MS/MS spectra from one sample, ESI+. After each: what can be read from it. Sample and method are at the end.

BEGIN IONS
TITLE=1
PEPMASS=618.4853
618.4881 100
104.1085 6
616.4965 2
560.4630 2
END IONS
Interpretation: Best ion formula, uncertain: C34H69NO6P+. Retention 304 s.

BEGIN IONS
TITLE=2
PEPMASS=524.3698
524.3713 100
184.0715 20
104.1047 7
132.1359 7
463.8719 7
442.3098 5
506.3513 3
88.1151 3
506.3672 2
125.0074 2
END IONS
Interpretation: Composition C26H55NO7P+; not identified further. Retention 276 s.

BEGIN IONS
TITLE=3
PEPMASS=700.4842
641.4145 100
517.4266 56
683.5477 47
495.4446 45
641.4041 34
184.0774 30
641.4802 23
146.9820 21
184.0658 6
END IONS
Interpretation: Tentatively the lipid PC 28:0 (C36H72NO8P, [M+Na]+). Confidence 0.62. Retention 319 s.
Assigned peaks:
  146.9820 C2H5NaO4P+
  641.4145 C33H63NaO8P+

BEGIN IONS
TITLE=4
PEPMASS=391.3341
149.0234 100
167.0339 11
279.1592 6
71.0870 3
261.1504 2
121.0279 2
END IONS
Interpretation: Ranked ion formulas (unconfirmed): C22H48O3P+ (56% of fragment height). Top candidate: [M+H]+ of C22H47O3P. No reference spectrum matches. Retention 288 s.

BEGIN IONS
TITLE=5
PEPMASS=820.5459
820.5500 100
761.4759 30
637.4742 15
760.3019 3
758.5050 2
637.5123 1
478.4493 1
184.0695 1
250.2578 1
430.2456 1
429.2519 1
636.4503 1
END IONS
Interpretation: Likely formula C44H80NO9P ([M+Na]+, ion C44H80NNaO9P+). Class: Glycerophospholipids. Confidence 0.90. Retention 285 s.
Assigned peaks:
  761.4759 C41H71NaO9P+
  820.5500 precursor

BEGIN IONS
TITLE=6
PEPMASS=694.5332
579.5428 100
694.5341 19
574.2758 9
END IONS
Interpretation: Best ion formula, uncertain: C37H77NO8P+. This scan alone may not settle the call. Retention 237 s.

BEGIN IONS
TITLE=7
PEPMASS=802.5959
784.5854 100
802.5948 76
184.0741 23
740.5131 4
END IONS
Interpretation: Tentatively the lipid PC 36:2;O (C44H84NO9P, [M+H]+). This scan alone may not settle the call. Confidence 0.71. Retention 309 s.
Assigned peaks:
  184.0741 C5H15NO4P+
  784.5854 C44H83NO8P+
  802.5948 precursor

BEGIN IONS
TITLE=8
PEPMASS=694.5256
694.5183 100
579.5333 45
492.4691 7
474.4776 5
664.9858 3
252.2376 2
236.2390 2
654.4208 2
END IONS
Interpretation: Reads as inorganic or metal-containing ion. Confidence 0.80. Retention 305 s.

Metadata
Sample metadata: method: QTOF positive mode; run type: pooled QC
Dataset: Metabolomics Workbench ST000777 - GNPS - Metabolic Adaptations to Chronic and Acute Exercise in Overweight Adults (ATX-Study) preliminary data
